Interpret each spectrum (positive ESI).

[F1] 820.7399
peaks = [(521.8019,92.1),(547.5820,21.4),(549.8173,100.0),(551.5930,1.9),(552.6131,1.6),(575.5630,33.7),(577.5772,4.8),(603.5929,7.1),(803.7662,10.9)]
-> Ion formula probably C51H98NO6+. This scan alone may not settle the call. Much of the strong signal is not assigned to this ion. tR 27.3 min.

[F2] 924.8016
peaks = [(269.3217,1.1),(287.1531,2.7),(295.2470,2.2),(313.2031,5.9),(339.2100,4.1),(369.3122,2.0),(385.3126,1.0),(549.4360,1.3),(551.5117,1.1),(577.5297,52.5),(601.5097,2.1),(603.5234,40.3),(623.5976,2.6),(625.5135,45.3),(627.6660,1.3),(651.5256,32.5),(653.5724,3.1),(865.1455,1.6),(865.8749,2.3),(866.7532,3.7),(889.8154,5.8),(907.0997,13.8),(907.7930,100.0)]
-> Composition C59H106NO6+; not identified further. tR 27.7 min.

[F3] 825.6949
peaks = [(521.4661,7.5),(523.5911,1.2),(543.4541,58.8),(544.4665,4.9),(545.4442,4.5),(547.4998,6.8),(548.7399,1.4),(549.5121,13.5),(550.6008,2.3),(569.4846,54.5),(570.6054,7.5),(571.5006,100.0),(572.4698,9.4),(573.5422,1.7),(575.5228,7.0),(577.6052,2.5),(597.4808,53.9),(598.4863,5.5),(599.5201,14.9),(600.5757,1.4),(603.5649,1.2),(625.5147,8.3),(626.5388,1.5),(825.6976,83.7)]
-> Composition C51H94NaO6+; not identified further. This scan alone may not settle the call. tR 27.3 min.

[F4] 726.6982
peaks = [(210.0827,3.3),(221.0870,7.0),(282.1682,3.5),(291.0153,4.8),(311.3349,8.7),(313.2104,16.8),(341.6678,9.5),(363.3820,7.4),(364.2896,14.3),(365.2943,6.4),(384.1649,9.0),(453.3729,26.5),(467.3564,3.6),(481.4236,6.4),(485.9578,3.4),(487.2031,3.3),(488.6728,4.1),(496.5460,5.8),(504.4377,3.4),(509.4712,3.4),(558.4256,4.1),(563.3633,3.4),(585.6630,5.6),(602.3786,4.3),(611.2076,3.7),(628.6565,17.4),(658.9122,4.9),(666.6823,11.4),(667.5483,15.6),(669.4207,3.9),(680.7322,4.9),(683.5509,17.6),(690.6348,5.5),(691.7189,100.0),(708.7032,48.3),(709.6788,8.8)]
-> Ion formula probably C45H92NO5+. This scan alone may not settle the call. Much of the strong signal is not assigned to this ion. tR 27.2 min.

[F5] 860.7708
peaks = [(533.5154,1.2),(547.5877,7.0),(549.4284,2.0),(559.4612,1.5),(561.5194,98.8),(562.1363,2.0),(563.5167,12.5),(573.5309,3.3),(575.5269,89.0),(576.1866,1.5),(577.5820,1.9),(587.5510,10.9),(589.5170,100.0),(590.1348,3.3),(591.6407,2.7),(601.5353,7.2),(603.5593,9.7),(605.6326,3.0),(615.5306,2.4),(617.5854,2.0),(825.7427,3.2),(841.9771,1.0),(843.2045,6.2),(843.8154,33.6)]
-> Composition C54H102NO6+; not identified further. tR 27.6 min.

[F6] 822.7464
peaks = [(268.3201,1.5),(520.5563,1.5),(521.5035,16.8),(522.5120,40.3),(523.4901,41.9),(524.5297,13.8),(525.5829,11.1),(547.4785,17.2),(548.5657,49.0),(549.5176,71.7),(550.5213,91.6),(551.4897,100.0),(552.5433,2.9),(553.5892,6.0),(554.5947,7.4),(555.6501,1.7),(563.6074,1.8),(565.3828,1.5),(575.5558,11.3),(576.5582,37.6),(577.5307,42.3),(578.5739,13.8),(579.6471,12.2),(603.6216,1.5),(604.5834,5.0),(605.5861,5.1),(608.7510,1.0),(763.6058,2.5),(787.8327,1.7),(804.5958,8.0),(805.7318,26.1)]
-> Composition C51H98NO6+; not identified further. What was isolated is the M+2 isotope of that ion. tR 27.4 min.

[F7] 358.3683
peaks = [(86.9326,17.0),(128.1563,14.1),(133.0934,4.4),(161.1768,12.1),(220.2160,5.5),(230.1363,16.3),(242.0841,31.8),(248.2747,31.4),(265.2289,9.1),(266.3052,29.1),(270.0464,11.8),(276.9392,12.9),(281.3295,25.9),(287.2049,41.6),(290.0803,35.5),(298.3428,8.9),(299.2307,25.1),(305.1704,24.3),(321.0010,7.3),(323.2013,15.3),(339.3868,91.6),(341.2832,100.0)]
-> Ion formula probably C22H48NO2+. tR 27.3 min.

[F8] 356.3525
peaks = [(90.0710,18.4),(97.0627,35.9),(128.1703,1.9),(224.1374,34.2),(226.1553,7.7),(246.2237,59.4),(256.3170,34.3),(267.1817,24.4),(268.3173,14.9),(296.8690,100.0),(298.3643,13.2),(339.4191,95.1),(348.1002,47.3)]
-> Composition C22H46NO2+; not identified further. Much of the strong signal is not assigned to this ion. tR 27.6 min.

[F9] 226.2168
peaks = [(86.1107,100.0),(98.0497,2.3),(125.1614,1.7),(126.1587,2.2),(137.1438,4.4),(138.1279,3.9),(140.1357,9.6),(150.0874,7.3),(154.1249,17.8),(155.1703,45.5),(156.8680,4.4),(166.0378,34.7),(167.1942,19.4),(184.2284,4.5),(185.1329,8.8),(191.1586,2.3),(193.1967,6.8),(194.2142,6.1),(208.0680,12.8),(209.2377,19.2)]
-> Ion formula probably C14H28NO+. This scan alone may not settle the call. Much of the strong signal is not assigned to this ion. tR 27.5 min.

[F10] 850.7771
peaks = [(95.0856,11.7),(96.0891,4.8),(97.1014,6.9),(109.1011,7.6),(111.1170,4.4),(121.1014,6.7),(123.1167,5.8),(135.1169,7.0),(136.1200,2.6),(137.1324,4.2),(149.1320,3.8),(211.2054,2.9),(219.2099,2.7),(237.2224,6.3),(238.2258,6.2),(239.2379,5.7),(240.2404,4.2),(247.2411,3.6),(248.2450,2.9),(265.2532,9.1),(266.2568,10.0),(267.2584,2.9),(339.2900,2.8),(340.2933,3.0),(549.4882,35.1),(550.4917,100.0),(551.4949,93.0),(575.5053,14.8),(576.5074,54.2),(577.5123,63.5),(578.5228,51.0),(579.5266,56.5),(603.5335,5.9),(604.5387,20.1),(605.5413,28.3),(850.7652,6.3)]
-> Composition C53H102NO6+; not identified further. What was isolated is the M+2 isotope of that ion. tR 27.8 min.

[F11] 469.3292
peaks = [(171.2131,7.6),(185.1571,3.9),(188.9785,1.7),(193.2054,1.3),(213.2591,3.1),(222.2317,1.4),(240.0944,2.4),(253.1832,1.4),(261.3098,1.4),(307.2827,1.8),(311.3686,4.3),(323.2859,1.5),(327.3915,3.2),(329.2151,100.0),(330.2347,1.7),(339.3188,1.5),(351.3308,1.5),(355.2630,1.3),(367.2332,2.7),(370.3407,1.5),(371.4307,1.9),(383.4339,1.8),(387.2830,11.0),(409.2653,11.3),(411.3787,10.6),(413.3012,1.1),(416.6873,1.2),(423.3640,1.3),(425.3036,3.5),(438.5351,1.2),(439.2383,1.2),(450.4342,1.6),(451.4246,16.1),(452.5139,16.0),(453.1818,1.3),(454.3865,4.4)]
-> Ion formula probably C28H46NaO4+. This scan alone may not settle the call. Much of the strong signal is not assigned to this ion. tR 27.6 min.

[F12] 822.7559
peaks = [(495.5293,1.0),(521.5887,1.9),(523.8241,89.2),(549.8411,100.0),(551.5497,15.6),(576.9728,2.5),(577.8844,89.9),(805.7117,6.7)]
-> Ion formula probably C51H100NO6+. Much of the strong signal is not assigned to this ion. tR 27.8 min.

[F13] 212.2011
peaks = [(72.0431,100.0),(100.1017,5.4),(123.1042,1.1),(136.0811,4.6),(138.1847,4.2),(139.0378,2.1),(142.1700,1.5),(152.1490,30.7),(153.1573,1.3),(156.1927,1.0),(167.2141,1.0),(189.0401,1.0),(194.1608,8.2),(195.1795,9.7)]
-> Composition C13H26NO+; not identified further. tR 27.7 min.

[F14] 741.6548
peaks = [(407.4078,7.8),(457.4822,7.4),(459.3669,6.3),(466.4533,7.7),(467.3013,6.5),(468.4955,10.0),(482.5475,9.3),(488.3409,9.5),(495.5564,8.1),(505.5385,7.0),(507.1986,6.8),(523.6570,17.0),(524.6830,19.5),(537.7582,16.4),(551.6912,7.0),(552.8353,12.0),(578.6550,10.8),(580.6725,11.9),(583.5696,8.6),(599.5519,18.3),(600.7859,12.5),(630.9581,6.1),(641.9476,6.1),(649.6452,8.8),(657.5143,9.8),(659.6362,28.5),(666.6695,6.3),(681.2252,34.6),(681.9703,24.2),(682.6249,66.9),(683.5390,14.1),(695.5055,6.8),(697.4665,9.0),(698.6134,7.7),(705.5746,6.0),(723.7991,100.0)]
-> Ion formula probably C44H89N2O4S+. Another ion of the same compound would help confirm this. tR 27.2 min.

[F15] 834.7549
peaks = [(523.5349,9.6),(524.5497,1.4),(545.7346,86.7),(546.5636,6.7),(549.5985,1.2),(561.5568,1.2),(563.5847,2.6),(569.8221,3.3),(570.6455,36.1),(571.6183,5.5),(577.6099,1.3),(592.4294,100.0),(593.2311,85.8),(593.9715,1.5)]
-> Ion formula probably C52H100NO6+. Much of the strong signal is not assigned to this ion. tR 27.7 min.

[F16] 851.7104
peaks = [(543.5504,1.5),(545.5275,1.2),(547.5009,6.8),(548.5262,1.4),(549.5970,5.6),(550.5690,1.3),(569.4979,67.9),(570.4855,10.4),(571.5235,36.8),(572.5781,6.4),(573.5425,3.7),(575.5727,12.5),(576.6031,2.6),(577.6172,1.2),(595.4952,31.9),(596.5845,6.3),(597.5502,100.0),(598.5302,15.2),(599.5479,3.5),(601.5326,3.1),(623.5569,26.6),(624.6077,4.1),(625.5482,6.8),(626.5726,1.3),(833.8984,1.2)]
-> Composition C53H96NaO6+; not identified further. This scan alone may not settle the call. tR 27.4 min.

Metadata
Species: Homo sapiens
Mass spectrometer: LTQ Orbitrap Velos
Study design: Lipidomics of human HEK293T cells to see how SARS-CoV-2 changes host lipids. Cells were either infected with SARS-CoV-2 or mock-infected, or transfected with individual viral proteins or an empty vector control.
This injection: time: 48 h; treatment: viral protein N plasmid; material: cells; strain: HEK293T
Data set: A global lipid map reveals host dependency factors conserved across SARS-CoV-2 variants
